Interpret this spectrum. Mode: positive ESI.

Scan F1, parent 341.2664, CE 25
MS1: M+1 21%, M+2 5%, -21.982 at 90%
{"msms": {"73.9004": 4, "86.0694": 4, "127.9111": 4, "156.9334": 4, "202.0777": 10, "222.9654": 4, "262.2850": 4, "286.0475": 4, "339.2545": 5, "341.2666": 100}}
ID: Ion formula C18H38NaO4+; adduct and structure open. Another ion of the same compound would help confirm this. Elutes at 26.0 min.

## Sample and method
Sample origin: Homo sapiens
Instrument: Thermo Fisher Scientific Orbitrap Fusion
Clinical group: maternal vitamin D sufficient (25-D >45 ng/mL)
Material: infant stool
Extract: methanol
Run details: chromatography: Reversed phase; Phenomenex Luna C18 (100 mm x 1 mm, 3-micron, 100 angstrom Pore); vitamin d status: High; sample source: Infant Stool MS Ionization
Dataset: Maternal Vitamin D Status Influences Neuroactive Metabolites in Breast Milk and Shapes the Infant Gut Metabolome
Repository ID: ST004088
